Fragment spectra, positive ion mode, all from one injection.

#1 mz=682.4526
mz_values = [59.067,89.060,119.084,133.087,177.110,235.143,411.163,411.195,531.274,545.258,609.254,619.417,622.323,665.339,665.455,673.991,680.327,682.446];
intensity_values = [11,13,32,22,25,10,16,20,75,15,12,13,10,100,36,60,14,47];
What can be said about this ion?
Low-mass fragments fit 89.060 C4H9O2+. tR 207 s.

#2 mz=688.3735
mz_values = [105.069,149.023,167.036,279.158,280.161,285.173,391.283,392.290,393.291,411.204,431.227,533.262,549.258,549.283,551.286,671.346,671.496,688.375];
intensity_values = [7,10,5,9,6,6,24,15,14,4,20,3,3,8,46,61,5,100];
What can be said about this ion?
Neutral losses: NH3 to 671.346. Low-mass fragments fit 105.069 C8H9+. Candidate ion formulas, none certain: C41H49F3N3O3+ (score 0.09, explains 96%). tR 219 s.

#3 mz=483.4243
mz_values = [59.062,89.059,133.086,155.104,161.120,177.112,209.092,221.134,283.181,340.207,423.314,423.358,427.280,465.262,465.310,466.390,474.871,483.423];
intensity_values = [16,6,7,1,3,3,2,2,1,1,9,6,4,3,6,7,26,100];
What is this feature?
Low-mass fragments fit 133.086 C6H13O3+, 89.059 C4H9O2+. tR 221 s.

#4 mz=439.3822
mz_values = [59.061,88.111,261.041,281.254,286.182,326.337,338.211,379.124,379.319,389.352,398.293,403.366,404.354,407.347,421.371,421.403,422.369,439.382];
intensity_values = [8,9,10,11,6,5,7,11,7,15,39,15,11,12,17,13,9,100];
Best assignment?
Neutral losses: H2O to 421.371. Low-mass fragments fit 88.111 C5H14N+, 59.061 C2H7N2+. tR 246 s.

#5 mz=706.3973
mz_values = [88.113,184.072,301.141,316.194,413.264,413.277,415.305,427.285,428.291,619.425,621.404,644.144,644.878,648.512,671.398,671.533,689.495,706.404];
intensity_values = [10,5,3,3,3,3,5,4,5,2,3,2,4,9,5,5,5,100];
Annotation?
Low-mass fragments fit 88.113 C5H14N+. tR 258 s.

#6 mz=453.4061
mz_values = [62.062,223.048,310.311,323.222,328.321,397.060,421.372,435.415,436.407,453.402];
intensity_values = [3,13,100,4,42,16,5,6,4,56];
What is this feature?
Candidate ion formulas, none certain: C27H53N2O3+ (score 0.26, explains 42%). tR 277 s.

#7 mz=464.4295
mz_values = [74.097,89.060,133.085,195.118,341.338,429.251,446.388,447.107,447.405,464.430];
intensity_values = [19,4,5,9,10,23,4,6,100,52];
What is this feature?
Neutral losses: NH3 to 447.405. Low-mass fragments fit 74.097 C4H12N+. tR 277 s.

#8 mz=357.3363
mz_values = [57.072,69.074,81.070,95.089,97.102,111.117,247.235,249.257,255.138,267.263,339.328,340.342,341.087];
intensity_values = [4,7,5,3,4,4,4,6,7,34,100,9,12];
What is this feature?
The ion is C22H45O3+. A better scan would help confirm this. tR 290 s.

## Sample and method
Sample origin: Homo sapiens
Study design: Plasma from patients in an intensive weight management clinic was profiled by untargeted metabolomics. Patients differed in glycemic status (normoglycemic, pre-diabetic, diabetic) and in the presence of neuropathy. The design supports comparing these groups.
Material: plasma
Clinical group: Normoglycemic
Neuropathy: no neuropathy
Method: reversed-phase LC-MS QTOF positive mode
Project: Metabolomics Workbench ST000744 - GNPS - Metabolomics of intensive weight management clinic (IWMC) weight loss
